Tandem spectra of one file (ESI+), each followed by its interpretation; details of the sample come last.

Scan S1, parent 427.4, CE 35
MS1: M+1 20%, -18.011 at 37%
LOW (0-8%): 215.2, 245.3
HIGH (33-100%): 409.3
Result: Tentative composition C30H51O+. A better scan would help confirm this. Retention time: 2874 s.

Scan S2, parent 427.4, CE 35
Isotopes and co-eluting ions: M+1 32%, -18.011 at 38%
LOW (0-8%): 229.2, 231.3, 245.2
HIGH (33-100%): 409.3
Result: Tentative composition C30H51O+. A better scan would help confirm this. Retention time: 2907 s.

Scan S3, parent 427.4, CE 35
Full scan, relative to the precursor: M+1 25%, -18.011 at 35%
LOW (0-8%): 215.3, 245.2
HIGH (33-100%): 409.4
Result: Tentative composition C30H51O+. A better scan would help confirm this. Retention time: 2872 s.

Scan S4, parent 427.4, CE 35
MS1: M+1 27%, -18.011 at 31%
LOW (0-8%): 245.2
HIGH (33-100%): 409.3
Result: Tentative composition C30H51O+. A better scan would help confirm this. Retention time: 2904 s.

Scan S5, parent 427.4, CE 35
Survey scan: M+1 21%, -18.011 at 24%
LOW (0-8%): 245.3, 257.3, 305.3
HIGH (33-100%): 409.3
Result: Tentative composition C30H51O+. A better scan would help confirm this. Retention time: 2926 s.

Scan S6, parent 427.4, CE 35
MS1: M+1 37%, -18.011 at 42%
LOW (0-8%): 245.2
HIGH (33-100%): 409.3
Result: Tentative composition C30H51O+. A better scan would help confirm this. Retention time: 2912 s.

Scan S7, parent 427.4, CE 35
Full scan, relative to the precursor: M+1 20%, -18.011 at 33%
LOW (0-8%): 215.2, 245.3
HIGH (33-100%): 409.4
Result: Tentative composition C30H51O+. A better scan would help confirm this. Retention time: 2890 s.

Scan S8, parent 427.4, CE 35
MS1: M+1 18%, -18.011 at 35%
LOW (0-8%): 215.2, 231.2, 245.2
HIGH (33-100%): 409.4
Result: Tentative composition C30H51O+. A better scan would help confirm this. Retention time: 2892 s.

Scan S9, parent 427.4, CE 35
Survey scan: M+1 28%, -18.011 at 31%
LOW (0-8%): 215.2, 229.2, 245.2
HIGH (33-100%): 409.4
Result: Tentative composition C30H51O+. A better scan would help confirm this. Retention time: 2905 s.

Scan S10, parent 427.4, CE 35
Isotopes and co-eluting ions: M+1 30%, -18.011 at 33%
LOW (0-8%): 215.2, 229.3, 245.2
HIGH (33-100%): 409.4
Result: Tentative composition C30H51O+. Retention time: 2911 s.

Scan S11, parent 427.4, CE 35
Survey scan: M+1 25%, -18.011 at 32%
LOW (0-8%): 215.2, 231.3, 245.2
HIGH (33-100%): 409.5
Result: Tentative composition C30H51O+. A better scan would help confirm this. Retention time: 2899 s.

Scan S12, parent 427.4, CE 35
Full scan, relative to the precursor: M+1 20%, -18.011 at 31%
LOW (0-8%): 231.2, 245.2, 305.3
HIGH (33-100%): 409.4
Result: Tentative composition C30H51O+. A better scan would help confirm this. Retention time: 2921 s.

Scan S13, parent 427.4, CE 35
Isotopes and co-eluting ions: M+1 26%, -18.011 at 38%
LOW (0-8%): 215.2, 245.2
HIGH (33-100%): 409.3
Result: Tentative composition C30H51O+. A better scan would help confirm this. Retention time: 2897 s.

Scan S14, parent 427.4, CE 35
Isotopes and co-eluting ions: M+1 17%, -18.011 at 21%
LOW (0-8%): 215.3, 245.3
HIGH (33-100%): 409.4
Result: Tentative composition C30H51O+. Retention time: 2900 s.
Candidates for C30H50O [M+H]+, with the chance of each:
  lanosterol, CC(C)=CCCC(C)C1CCC2(C)C3=C(CCC12C)C1(C)CCC(O)C(C)(C)C1CC3: 9%
  13(18)-Oleanen-3-ol, CC1(C)CCC2(C)CCC3(C)C(=C2C1)CCC1C2(C)CCC(O)C(C)(C)C2CCC13C: 4%
  something else: 87%

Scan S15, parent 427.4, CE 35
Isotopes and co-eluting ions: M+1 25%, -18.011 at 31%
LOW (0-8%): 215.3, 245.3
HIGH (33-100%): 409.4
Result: Tentative composition C30H51O+. A better scan would help confirm this. Retention time: 2887 s.

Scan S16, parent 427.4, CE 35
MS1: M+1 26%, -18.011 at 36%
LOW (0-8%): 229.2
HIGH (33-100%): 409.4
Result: Tentative composition C30H51O+. A better scan would help confirm this. Retention time: 2909 s.

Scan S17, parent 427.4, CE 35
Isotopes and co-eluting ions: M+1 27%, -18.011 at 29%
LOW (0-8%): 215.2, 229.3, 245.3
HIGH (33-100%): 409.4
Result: Tentative composition C30H51O+. A better scan would help confirm this. Retention time: 2888 s.

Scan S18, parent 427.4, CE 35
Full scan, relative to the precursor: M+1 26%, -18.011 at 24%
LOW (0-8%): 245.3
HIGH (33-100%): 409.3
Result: Tentative composition C30H51O+. A better scan would help confirm this. Retention time: 2902 s.

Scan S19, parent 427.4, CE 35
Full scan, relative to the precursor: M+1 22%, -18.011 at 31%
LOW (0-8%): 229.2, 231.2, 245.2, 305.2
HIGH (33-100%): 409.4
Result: Tentative composition C30H51O+. A better scan would help confirm this. Retention time: 2923 s.

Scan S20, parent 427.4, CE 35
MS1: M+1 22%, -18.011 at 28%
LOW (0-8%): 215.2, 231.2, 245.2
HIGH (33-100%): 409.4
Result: Tentative composition C30H51O+. A better scan would help confirm this. Retention time: 2895 s.

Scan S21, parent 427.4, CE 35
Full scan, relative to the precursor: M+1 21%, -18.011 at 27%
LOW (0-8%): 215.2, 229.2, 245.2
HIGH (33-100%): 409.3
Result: Tentative composition C30H51O+. A better scan would help confirm this. Retention time: 2918 s.

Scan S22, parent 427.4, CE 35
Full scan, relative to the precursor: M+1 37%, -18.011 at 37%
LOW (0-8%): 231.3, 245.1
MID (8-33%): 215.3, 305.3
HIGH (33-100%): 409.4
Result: Tentative composition C30H51O+. Retention time: 2928 s.

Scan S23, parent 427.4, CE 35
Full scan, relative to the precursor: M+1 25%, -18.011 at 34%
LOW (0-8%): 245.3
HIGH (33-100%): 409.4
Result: Tentative composition C30H51O+. Retention time: 2893 s.
Candidates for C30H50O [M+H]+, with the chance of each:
  lanosterol, CC(C)=CCCC(C)C1CCC2(C)C3=C(CCC12C)C1(C)CCC(O)C(C)(C)C1CC3: 11%
  something else: 89%

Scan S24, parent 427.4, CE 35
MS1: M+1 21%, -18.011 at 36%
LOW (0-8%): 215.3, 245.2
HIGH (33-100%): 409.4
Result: Tentative composition C30H51O+. A better scan would help confirm this. Retention time: 2877 s.

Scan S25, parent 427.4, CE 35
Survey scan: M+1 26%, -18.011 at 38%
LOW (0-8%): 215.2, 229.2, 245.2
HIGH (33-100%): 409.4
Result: Tentative composition C30H51O+. Retention time: 2914 s.

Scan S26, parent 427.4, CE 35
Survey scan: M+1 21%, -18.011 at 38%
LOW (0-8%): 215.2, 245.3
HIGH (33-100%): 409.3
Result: Tentative composition C30H51O+. A better scan would help confirm this. Retention time: 2883 s.

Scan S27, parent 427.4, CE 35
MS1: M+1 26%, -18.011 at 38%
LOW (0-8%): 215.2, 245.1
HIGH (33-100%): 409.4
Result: Tentative composition C30H51O+. A better scan would help confirm this. Retention time: 2885 s.

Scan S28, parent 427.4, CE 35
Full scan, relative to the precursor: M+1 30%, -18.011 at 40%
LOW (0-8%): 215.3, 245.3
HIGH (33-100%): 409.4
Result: Tentative composition C30H51O+. A better scan would help confirm this. Retention time: 2875 s.

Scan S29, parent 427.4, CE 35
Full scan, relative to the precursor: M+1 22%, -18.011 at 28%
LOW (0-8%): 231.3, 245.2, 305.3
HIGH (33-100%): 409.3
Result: Tentative composition C30H51O+. A better scan would help confirm this. Retention time: 2919 s.

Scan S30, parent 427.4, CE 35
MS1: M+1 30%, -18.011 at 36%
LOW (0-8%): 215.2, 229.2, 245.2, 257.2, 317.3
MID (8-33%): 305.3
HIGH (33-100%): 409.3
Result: Tentative composition C30H51O+. A better scan would help confirm this. Retention time: 2925 s.

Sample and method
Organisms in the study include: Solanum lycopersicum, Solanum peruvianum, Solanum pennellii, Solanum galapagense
MS platform: LTQ-FT (Thermo Fisher Scientific)
Run details: cultivar: LA3858; organism: Solanum peruvianum; tissue: fruit
Dataset: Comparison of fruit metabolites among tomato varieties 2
